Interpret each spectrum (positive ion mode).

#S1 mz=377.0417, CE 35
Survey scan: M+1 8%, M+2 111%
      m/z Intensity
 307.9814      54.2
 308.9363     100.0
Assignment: Reads as inorganic or metal-containing ion. This scan alone may not settle the call. Eluted at 29.5 min.

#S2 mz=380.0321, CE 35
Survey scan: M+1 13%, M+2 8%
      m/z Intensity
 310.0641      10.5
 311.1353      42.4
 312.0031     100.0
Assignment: Reads as inorganic or metal-containing ion. This scan alone may not settle the call. Eluted at 29.9 min.

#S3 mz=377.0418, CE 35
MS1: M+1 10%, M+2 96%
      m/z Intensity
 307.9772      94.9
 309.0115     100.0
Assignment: Reads as inorganic or metal-containing ion. This scan alone may not settle the call. Eluted at 29.6 min.

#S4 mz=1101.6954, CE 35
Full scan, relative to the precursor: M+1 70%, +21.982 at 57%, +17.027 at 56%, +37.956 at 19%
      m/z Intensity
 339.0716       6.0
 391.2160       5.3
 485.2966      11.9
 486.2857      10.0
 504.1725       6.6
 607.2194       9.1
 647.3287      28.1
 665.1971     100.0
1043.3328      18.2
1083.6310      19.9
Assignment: [M+H]+ of C60H92N8O11; a weak lead is Aureobasidin A, CCC(C)C1NC(=O)C2CCCN2C(=O)C(Cc2ccccc2)N(C)C(=O)C(Cc2ccccc2)NC(=O)C(C(C)C)N(C)C(=O)C(C(C)CC)OC(=O)C(C(C)(C)O)N(C)C(=O)C(CC(C)C)NC(=O)C(C(C)C)N(C)C1=O or something close to it. Eluted at 29.8 min.

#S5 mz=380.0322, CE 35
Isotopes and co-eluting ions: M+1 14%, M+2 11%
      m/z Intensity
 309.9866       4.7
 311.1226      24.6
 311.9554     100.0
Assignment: Reads as inorganic or metal-containing ion. This scan alone may not settle the call. Eluted at 29.4 min.

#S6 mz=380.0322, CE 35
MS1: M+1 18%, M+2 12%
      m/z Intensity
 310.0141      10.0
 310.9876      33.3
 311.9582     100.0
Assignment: Reads as inorganic or metal-containing ion. This scan alone may not settle the call. Eluted at 29.9 min.

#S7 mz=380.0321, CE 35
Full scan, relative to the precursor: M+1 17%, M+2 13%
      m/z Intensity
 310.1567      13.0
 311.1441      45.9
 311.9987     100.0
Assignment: Reads as inorganic or metal-containing ion. This scan alone may not settle the call. Eluted at 29.7 min.

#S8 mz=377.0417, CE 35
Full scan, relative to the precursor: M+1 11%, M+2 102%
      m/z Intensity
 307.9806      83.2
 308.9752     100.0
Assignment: Reads as inorganic or metal-containing ion. This scan alone may not settle the call. Eluted at 29.7 min.

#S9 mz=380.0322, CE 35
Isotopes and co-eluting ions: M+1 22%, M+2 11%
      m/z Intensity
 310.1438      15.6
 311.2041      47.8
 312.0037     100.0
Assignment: Reads as inorganic or metal-containing ion. This scan alone may not settle the call. Eluted at 30.1 min.

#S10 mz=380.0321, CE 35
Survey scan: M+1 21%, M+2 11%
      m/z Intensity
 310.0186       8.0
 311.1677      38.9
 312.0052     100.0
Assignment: Reads as inorganic or metal-containing ion. This scan alone may not settle the call. Eluted at 29.8 min.

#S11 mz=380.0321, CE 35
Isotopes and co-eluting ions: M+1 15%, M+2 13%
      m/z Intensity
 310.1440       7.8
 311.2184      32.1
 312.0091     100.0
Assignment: Reads as inorganic or metal-containing ion. This scan alone may not settle the call. Eluted at 29.8 min.

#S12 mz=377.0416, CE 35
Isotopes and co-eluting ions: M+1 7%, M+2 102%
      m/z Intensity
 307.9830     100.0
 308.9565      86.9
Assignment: Reads as inorganic or metal-containing ion. This scan alone may not settle the call. Eluted at 29.6 min.

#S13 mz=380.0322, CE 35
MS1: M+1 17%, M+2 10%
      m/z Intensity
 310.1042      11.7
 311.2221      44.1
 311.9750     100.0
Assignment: Reads as inorganic or metal-containing ion. This scan alone may not settle the call. Eluted at 30.0 min.

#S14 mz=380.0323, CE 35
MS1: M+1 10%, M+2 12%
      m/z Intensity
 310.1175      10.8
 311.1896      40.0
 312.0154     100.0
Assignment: Reads as inorganic or metal-containing ion. This scan alone may not settle the call. Eluted at 30.0 min.

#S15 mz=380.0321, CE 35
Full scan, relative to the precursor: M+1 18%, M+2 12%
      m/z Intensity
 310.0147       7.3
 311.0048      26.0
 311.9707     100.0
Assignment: Reads as inorganic or metal-containing ion. This scan alone may not settle the call. Eluted at 29.5 min.

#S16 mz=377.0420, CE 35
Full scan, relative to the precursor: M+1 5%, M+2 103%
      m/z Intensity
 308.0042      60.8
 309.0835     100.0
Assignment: Reads as inorganic or metal-containing ion. This scan alone may not settle the call. Eluted at 29.4 min.

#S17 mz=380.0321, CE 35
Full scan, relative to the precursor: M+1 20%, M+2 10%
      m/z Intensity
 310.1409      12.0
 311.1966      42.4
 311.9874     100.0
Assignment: Reads as inorganic or metal-containing ion. This scan alone may not settle the call. Eluted at 29.8 min.

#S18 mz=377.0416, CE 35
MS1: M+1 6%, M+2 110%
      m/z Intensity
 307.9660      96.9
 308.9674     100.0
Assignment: Reads as inorganic or metal-containing ion. This scan alone may not settle the call. Eluted at 29.5 min.

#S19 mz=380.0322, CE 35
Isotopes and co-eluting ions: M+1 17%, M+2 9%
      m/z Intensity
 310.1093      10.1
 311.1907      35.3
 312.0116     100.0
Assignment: Reads as inorganic or metal-containing ion. This scan alone may not settle the call. Eluted at 30.0 min.

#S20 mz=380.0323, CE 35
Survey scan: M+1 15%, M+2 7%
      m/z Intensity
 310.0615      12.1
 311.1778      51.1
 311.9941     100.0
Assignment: Reads as inorganic or metal-containing ion. This scan alone may not settle the call. Eluted at 29.6 min.

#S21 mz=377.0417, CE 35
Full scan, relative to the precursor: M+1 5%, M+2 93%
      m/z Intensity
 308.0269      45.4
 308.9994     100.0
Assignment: Reads as inorganic or metal-containing ion. This scan alone may not settle the call. Eluted at 29.6 min.

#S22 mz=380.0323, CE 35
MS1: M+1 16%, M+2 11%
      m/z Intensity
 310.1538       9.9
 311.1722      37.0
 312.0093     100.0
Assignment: Reads as inorganic or metal-containing ion. This scan alone may not settle the call. Eluted at 29.9 min.

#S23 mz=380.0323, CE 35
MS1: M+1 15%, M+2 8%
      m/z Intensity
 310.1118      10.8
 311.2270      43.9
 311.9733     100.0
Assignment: Reads as inorganic or metal-containing ion. This scan alone may not settle the call. Eluted at 29.4 min.

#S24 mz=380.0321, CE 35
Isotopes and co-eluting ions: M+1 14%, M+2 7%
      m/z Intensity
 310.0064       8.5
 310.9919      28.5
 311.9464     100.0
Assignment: Reads as inorganic or metal-containing ion. This scan alone may not settle the call. Eluted at 29.6 min.

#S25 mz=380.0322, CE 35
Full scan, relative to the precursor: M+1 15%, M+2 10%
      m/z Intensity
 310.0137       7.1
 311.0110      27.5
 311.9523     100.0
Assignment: Reads as inorganic or metal-containing ion. This scan alone may not settle the call. Eluted at 29.5 min.

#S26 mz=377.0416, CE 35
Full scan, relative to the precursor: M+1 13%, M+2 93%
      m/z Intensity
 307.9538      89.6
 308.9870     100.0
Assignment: Reads as inorganic or metal-containing ion. This scan alone may not settle the call. Eluted at 29.5 min.

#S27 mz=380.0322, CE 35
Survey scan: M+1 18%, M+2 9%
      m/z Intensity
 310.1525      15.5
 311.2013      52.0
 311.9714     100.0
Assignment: Reads as inorganic or metal-containing ion. This scan alone may not settle the call. Eluted at 29.7 min.

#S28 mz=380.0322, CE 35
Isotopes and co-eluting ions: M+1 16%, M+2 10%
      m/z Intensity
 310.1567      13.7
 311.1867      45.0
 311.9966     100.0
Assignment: Reads as inorganic or metal-containing ion. This scan alone may not settle the call. Eluted at 29.7 min.

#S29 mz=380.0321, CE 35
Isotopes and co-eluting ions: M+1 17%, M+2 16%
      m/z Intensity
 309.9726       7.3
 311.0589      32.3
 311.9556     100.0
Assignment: Reads as inorganic or metal-containing ion. This scan alone may not settle the call. Eluted at 29.9 min.

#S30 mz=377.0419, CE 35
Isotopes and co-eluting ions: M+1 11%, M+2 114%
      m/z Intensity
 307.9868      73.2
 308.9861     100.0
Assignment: Reads as inorganic or metal-containing ion. This scan alone may not settle the call. Eluted at 29.7 min.

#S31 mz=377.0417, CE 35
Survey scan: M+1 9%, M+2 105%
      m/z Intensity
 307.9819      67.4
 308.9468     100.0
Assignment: Reads as inorganic or metal-containing ion. This scan alone may not settle the call. Eluted at 29.4 min.

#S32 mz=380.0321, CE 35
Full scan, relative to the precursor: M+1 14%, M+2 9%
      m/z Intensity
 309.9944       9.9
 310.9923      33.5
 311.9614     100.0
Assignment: Reads as inorganic or metal-containing ion. This scan alone may not settle the call. Eluted at 29.4 min.

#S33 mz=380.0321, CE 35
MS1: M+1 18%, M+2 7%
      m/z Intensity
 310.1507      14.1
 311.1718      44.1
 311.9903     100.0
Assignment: Reads as inorganic or metal-containing ion. This scan alone may not settle the call. Eluted at 29.6 min.

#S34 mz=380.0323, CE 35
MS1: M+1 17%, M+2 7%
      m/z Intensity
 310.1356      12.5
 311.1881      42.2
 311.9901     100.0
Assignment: Reads as inorganic or metal-containing ion. This scan alone may not settle the call. Eluted at 29.5 min.

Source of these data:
Source given for the study: Spinacia oleracea
Mass spectrometer: LTQ-FT (Thermo Fisher Scientific)
Run details: cultivar: Wasesaradaakari; treatment: no film; tissue: leaf
Repository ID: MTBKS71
